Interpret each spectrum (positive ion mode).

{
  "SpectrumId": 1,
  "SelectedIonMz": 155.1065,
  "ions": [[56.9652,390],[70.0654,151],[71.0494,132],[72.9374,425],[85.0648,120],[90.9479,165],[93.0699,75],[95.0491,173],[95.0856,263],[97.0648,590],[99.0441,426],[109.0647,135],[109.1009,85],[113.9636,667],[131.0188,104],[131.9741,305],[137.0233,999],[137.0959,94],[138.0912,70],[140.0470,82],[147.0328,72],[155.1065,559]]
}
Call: Neutral losses: C2H6O to 109.0647, C4H8 to 99.0441, C2H4O2 to 95.0856. Fragments with one fitting formula: 137.0959 C9H13O+, 109.1009 C8H13+, 109.0647 C7H9O+, 99.0441 C5H7O2+, 97.0648 C6H9O+, 95.0856 C7H11+, 95.0491 C6H7O+, 93.0699 C7H9+, 85.0648 C5H9O+, 71.0494 C4H7O+. Formula: undetermined. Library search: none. Elutes at 34 s.

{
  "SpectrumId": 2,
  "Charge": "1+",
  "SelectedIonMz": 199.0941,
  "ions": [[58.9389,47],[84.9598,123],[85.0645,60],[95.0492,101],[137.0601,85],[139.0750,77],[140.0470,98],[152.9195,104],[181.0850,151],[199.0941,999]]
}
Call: Best ion formula, uncertain: C6H11N6O2+. This ion alone may not settle the call. Elutes at 35 s.

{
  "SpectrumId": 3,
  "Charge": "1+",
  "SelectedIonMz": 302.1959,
  "ions": [[62.0604,74,"C2H8NO+"],[70.0655,51,"C4H8N+"],[78.9278,30],[81.0699,110,"C6H9+"],[84.0808,30],[102.0913,999,"C5H12NO+"],[123.1167,336,"C9H15+"],[128.1068,48,"C7H14NO+"],[202.1064,83,"C9H16NO4+"],[284.1610,33],[302.1962,622,"C15H28NO5+ precursor"]]
}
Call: Tentatively CC1(C)CC(OC(=O)CCC(=O)O)CC(C)(C)N1CCO (C15H27NO5, [M+H]+). Elutes at 36 s.
Ranked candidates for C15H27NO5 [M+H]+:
- CC1(C)CC(OC(=O)CCC(=O)O)CC(C)(C)N1CCO: 64%
- CC1(C)CC(O)CC(C)(C)N1CCOC(=O)CCC(=O)O: 5%
- CCON1C(C)(C)CC(OC(=O)CCC(=O)O)CC1(C)C: 4%
- CC(O)N1C(C)(C)CC(OC(=O)CCC(=O)O)CC1(C)C: 3%
- none of these: 24%

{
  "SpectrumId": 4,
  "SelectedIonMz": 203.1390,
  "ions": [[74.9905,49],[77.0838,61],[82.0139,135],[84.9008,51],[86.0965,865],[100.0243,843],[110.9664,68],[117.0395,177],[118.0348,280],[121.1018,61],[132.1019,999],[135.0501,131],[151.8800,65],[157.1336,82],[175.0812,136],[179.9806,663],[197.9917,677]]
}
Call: C9H19N2O3+; most likely C9H18N2O3 as [M+H]+. No structure assigned. Elutes at 36 s.

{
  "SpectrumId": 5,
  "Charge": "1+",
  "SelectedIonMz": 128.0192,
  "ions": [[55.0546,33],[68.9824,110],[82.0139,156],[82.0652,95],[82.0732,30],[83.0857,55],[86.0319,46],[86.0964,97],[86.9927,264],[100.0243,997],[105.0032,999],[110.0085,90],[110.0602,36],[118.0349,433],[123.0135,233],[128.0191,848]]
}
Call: Reads as magnesium adduct ion (MgC3H6NO3+). Elutes at 37 s.

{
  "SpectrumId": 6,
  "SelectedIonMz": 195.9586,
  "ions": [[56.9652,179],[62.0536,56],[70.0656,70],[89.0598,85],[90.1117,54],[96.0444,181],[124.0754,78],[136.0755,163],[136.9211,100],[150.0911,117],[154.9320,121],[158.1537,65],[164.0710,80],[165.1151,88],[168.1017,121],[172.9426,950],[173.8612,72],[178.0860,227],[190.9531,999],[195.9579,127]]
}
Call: Likely inorganic or metal-containing ion. Elutes at 37 s.

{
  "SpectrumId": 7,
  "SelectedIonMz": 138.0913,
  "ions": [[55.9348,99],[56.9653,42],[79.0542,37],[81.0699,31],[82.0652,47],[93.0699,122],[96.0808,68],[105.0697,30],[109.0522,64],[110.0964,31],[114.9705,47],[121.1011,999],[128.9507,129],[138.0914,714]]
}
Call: Composition C8H12NO+; not identified further. Elutes at 38 s.

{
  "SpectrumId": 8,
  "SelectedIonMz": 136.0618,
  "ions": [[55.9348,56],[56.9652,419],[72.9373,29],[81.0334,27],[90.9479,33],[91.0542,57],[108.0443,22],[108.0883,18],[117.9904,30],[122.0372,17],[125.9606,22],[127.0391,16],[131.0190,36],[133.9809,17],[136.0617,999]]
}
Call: Composition C5H6N5+; not identified further. Elutes at 39 s.

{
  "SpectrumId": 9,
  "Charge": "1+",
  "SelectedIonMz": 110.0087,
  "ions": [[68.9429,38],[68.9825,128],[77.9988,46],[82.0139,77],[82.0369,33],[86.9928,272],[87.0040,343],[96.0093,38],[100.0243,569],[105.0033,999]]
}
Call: Reads as magnesium adduct ion (MgC3H4NO2+). Elutes at 39 s.

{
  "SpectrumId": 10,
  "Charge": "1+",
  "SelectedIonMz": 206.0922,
  "ions": [[80.0516,30],[134.0599,61,"C8H8NO+ (C2H4N2O lost)"],[149.0578,58,"C7H7N3O+•"],[150.0661,300,"C7H8N3O+ (C3H4O lost)"],[178.0493,83],[206.0923,999,"C10H12N3O2+ precursor"]]
}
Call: C10H12N3O2+; most likely C10H11N3O2 as [M+H]+. No structure assigned. Elutes at 40 s.

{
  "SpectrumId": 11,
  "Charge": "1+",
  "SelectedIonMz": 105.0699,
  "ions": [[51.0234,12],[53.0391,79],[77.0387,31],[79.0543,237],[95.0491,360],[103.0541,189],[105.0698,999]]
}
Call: Composition C8H9+; not identified further. Elutes at 40 s.

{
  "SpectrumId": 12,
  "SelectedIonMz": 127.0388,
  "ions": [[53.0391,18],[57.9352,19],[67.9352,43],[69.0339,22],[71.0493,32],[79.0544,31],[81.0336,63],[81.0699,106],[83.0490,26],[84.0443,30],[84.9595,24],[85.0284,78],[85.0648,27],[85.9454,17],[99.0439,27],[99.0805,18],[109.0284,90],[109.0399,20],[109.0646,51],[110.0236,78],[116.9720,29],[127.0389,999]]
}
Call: Composition C6H7O3+; not identified further. Elutes at 42 s.

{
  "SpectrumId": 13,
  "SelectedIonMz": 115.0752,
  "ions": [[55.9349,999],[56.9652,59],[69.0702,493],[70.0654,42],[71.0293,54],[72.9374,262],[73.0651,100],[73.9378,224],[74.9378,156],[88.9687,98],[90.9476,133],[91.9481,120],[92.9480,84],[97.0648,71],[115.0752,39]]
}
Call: C6H11O2+; most likely C6H10O2 as [M+H]+. No structure assigned. Some main peaks are unassigned, so the spectrum may be mixed. Elutes at 42 s.

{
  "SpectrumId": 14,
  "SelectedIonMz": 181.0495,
  "ions": [[65.0389,98,"C5H5+"],[67.0545,63,"C5H7+"],[91.0542,154,"C7H7+ (C2H2O4 lost)"],[93.0699,295,"C7H9+ (C2O4 lost)"],[95.0490,95,"C6H7O+ (C3H2O3 lost)"],[97.0649,44,"C6H9O+ (C3O3 lost)"],[99.0441,89,"C5H7O2+ (C4H2O2 lost)"],[101.0252,67],[103.0541,180,"C8H7+ (CH2O4 lost)"],[110.0365,64,"C6H6O2+•"],[111.0442,43,"C6H7O2+ (C3H2O2 lost)"],[121.0648,319],[121.1011,51],[125.0594,61,"C7H9O2+ (C2O2 lost)"],[135.0804,229],[137.0602,81,"C8H9O2+ (CO2 lost)"],[139.0756,68],[142.0256,45,"C6H6O4+•"],[149.0596,334],[163.0753,204],[171.0652,227],[181.0495,999,"C9H9O4+ precursor"]]
}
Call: Best ion formula, uncertain: C9H9O4+. Elutes at 43 s.

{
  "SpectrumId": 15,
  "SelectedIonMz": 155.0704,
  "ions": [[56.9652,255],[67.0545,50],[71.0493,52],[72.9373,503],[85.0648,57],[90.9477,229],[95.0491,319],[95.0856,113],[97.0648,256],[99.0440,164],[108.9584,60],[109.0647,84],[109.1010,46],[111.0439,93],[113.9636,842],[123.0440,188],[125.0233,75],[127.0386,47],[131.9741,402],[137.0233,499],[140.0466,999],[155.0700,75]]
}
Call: Composition C8H11O3+; not identified further. May be an in-source fragment. Some main peaks are unassigned, so the spectrum may be mixed. Elutes at 44 s.

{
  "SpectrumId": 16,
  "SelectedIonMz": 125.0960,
  "ions": [[55.0184,103,"C3H3O+ (C5H10 lost)"],[55.0547,230,"C4H7+ (C4H6O lost)"],[55.9349,297],[56.9652,111],[65.0389,151,"C5H5+ (C3H8O lost)"],[69.0338,197,"C4H5O+ (C4H8 lost)"],[69.0701,65,"C5H9+ (C3H4O lost)"],[79.0543,177,"C6H7+ (C2H6O lost)"],[81.0700,181,"C6H9+ (C2H4O lost)"],[83.0492,420,"C5H7O+ (C3H6 lost)"],[84.9598,595],[91.0543,82,"C7H7+ (CH6O lost)"],[97.0076,121],[97.0283,76],[97.0647,129,"C6H9O+ (C2H4 lost)"],[102.9701,141],[105.0699,66],[107.0854,507,"C8H11+ (H2O lost)"],[110.0363,349],[111.0441,346],[120.9806,55],[125.0960,999,"C8H13O+ precursor"]]
}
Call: C8H13O+; most likely C8H12O as [M+H]+. No structure assigned. Elutes at 45 s.

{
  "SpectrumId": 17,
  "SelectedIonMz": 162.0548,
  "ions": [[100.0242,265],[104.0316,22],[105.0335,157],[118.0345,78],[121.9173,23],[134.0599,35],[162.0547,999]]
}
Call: Best ion formula, uncertain: C9H8NO2+. Elutes at 45 s.

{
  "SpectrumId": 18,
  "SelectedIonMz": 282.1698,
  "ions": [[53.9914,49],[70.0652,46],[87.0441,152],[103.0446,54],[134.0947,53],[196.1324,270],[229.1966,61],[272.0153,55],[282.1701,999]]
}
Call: Tentative formulas, best first: C15H24NO4+ 0.50. Under C15H24NO4+: main product ions: 196.1324 C11H18NO2+, 87.0441 C4H7O2+, 70.0652 C4H8N+. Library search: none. Elutes at 46 s.

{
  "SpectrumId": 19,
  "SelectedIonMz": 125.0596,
  "ions": [[55.0182,89,"C3H3O+ (C4H6O lost)"],[55.0547,365,"C4H7+ (C3H2O2 lost)"],[55.9348,281],[65.0389,113,"C5H5+ (C2H4O2 lost)"],[69.0338,319,"C4H5O+ (C3H4O lost)"],[69.0701,108,"C5H9+ (C2O2 lost)"],[79.0543,286,"C6H7+ (CH2O2 lost)"],[81.0700,246,"C6H9+ (CO2 lost)"],[83.0492,728,"C5H7O+ (C2H2O lost)"],[84.9597,280],[91.0541,130],[97.0075,103],[97.0283,63,"C5H5O2+ (C2H4 lost)"],[97.0647,212,"C6H9O+ (CO lost)"],[102.0216,63],[102.9701,60],[105.0700,97],[107.0854,999],[110.0361,255,"C6H6O2+•"],[111.0440,261,"C6H7O2+ (CH2 lost)"],[116.9718,74],[125.0596,252,"C7H9O2+ precursor"]]
}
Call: C7H9O2+; most likely C7H8O2 as [M+H]+. No structure assigned. Elutes at 46 s.

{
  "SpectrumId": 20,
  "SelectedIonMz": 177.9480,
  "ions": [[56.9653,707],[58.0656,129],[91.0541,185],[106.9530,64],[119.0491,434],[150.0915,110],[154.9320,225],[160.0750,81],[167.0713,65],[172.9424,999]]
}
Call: Likely inorganic or metal-containing ion. This scan alone may not settle the call. Elutes at 48 s.

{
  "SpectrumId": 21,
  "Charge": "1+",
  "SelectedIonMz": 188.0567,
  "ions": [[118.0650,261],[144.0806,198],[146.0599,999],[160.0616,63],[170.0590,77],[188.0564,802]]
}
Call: Fragments with one fitting formula: 160.0616 C7H6N5+, 118.0650 C8H8N+. Formula: undetermined. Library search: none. Elutes at 51 s.

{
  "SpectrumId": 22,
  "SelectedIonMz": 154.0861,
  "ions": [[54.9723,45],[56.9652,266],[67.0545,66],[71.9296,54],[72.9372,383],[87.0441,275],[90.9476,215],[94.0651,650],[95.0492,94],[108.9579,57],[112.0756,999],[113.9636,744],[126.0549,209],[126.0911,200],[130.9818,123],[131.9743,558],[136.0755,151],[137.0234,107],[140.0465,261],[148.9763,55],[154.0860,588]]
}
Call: Composition C8H12NO2+; not identified further. Elutes at 52 s.

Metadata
Source given for the study: environmental samples
Instrument: Q Exactive
Study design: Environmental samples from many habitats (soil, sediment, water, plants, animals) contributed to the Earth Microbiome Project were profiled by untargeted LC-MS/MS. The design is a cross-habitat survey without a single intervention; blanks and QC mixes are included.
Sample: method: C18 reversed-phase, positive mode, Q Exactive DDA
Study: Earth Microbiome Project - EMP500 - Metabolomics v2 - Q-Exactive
